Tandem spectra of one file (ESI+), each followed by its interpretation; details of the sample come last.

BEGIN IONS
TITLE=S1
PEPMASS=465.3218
95.0856 137 C7H11+
99.0806 96 C6H11O+
107.0858 99 C8H11+
125.0958 130 C8H13O+
145.1003 94 C11H13+
147.1158 102 C11H15+
173.0964 121 C12H13O+
189.0909 99 C12H13O2+
191.1075 225 C12H15O2+
205.0710 93 C8H13O6+
209.1178 212 C12H17O3+
227.1436 153 C16H19O+
229.1571 126
249.1642 102 C19H21+
267.1758 253
285.1842 386
286.1917 132 C19H26O2+•
303.1942 494
304.1978 99
386.0779 129
411.2898 153 C27H39O3+
465.3212 999 C27H45O6+ (precursor)
END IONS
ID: Ion formula C27H45O6+; adduct and structure open. Likely class: Steroids and steroid derivatives. A better scan would help confirm this. Retention 164 s.

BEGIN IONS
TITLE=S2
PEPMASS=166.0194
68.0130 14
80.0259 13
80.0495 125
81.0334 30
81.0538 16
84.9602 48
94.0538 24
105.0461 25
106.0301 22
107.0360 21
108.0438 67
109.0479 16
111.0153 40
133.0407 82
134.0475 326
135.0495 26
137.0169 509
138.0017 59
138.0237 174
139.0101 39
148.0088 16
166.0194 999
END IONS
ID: Precursor loses CO to 138.0237. No confident formula. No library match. Retention 165 s.

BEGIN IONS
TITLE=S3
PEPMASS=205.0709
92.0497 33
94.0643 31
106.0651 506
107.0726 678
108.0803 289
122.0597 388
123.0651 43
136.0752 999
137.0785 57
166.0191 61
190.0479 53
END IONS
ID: Small ions: 136.0752 C8H10NO+, 122.0597 C7H8NO+, 106.0651 C7H8N+. Commonly read as 136.0752 (tyrosine immonium), though other structures fit. No confident formula. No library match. Retention 165 s.
